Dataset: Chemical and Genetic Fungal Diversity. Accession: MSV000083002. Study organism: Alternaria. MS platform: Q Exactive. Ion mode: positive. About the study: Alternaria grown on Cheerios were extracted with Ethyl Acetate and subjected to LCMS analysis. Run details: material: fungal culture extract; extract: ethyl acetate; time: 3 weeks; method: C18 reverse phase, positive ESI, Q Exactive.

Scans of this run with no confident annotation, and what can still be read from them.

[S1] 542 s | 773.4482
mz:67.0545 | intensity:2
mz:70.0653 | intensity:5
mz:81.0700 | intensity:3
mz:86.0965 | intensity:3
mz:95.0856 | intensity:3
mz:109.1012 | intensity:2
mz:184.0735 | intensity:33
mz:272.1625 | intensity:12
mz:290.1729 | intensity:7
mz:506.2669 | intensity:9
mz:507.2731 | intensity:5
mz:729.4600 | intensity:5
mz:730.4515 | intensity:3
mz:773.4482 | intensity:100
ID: Neutral losses: CO2 to 729.4600. Small ions: 109.1012 C8H13+, 95.0856 C7H11+, 86.0965 C5H12N+, 81.0700 C6H9+, 70.0653 C4H8N+, 67.0545 C5H7+.

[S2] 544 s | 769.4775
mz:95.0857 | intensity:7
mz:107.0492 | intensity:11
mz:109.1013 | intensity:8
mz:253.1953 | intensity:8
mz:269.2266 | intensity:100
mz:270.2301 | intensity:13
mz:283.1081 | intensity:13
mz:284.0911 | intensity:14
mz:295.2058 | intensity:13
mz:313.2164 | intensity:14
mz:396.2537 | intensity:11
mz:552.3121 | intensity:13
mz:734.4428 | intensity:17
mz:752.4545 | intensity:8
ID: Small ions: 109.1013 C8H13+, 107.0492 C7H7O+, 95.0857 C7H11+.

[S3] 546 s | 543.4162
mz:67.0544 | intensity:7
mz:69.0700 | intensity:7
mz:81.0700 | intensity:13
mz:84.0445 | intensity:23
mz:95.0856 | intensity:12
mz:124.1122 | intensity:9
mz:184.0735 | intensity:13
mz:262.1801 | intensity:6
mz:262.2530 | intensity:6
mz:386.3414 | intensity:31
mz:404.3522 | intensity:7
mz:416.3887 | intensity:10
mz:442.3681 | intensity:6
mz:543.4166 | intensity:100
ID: Tentative formulas, best first: C33H55N2O4+, score 0.83. Under C33H55N2O4+: peaks explained: 386.3414 C26H44NO+, 95.0856 C7H11+, 84.0445 C4H6NO+, 81.0700 C6H9+.

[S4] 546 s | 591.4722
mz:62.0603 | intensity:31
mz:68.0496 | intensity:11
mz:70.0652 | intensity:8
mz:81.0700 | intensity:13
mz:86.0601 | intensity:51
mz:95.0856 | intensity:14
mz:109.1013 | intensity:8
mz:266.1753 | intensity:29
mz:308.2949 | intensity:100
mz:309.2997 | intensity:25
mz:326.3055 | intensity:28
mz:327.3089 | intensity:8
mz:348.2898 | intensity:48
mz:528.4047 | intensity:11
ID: Tentative formulas, best first: C35H63N2O5+, score 0.27. Small ions: 109.1013 C8H13+, 95.0856 C7H11+, 86.0601 C4H8NO+, 81.0700 C6H9+, 70.0652 C4H8N+, 68.0496 C4H6N+, 62.0603 C2H8NO+.

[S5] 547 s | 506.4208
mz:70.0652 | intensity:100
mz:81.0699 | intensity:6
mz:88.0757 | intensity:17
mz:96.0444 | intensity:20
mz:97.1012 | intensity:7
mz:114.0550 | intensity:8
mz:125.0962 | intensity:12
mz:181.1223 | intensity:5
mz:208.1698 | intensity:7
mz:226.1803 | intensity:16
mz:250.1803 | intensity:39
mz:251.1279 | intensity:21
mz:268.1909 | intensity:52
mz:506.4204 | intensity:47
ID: Best ion formula, uncertain: C31H56NO4+.

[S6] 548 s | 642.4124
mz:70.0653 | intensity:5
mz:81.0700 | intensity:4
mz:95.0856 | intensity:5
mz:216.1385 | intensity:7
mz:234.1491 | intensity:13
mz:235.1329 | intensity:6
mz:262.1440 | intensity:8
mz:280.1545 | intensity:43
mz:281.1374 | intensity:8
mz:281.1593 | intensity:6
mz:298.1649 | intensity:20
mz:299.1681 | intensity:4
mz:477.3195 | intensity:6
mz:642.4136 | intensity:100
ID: Best ion formula, uncertain: C36H61KNO6+. Another ion of the same compound would help confirm this.

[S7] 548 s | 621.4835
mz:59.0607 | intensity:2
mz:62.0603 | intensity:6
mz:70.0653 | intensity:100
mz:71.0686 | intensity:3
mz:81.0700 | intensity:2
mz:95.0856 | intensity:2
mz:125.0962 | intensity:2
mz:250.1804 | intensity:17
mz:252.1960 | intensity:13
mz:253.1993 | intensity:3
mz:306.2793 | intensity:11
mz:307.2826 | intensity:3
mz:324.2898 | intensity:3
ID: Fragments: 250.1804 C15H24NO2+, 70.0653 C4H8N+. Best ion formula, uncertain: C36H65N2O6+.

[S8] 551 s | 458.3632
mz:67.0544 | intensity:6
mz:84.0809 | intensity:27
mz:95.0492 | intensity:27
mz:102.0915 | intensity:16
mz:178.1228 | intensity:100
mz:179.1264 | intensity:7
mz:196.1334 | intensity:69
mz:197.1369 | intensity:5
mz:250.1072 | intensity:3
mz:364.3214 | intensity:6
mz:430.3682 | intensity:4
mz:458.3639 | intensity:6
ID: Peaks explained: 196.1334 C11H18NO2+, 178.1228 C11H16NO+, 95.0492 C6H7O+, 84.0809 C5H10N+. C29H48NO3+; most likely C29H47NO3 as [M+H]+. No structure assigned.
Possible structures for C29H47NO3 [M+H]+ (probability): 11% CC=CC=CC(=O)N1CCCC1COC(=O)CCCCCCCC=CCC=CCCCCC (in silico); 89% none of these

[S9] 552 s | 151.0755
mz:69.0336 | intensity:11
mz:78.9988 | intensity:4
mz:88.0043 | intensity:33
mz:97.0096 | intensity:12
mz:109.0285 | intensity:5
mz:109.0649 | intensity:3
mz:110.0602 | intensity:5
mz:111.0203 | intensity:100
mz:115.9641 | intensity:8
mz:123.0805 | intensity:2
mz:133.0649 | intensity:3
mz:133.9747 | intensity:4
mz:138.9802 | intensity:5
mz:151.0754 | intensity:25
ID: Assigned ions: 109.0285 C6H5O2+, 69.0336 C4H5O+. Best ion formula, uncertain: C9H11O2+. Some main peaks are unassigned, so the spectrum may be mixed.

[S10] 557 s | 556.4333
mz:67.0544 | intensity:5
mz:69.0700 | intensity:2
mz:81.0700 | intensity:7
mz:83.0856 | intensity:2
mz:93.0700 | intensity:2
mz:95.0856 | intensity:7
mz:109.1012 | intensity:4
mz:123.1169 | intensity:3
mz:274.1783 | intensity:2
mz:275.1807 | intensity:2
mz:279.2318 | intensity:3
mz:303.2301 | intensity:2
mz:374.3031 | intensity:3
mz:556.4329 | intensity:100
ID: Best ion formula, uncertain: C33H59NNaO4+. Another ion of the same compound would help confirm this.

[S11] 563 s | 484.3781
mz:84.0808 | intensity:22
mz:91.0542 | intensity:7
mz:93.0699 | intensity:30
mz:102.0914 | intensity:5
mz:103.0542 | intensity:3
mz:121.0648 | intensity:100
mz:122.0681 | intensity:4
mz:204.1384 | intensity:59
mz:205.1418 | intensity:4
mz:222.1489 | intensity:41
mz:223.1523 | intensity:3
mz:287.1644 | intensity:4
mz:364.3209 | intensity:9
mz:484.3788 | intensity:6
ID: Main product ions: 204.1384 C13H18NO+, 121.0648 C8H9O+. Best ion formula, uncertain: C31H50NO3+.

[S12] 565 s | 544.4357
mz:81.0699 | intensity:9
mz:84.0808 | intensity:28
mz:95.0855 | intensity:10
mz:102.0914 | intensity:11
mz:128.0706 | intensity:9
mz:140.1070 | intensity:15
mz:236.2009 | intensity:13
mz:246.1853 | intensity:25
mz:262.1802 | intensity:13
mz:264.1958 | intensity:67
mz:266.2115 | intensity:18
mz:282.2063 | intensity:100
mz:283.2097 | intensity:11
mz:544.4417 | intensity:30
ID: Best ion formula, uncertain: C34H58NO4+. Another ion of the same compound would help confirm this.

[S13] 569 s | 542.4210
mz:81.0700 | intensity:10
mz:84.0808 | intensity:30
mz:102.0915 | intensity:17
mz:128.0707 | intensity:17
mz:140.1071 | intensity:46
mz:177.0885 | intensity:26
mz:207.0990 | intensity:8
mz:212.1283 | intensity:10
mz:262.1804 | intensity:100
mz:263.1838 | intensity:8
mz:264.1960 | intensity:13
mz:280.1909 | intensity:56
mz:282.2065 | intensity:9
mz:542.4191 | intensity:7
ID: Tentative formulas, best first: C34H56NO4+, score 0.59. Under C34H56NO4+: main product ions: 280.1909 C16H26NO3+, 262.1804 C16H24NO2+, 140.1071 C8H14NO+, 84.0808 C5H10N+.

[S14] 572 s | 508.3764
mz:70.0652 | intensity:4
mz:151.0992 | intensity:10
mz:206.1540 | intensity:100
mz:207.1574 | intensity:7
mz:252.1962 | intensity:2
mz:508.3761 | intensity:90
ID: Tentative formulas, best first: C26H55NO6P+, score 0.79. Top candidate: [M+H]+ of C26H54NO6P.

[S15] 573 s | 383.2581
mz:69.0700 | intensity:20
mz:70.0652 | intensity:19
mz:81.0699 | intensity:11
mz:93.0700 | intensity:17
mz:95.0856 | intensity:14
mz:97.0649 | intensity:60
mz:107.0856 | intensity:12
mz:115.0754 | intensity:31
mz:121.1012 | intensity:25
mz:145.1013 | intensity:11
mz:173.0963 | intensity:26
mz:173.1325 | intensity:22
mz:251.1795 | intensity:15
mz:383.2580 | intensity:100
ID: Small ions: 173.1325 C13H17+, 121.1012 C9H13+, 115.0754 C6H11O2+, 97.0649 C6H9O+, 95.0856 C7H11+, 93.0700 C7H9+, 70.0652 C4H8N+, 69.0700 C5H9+.
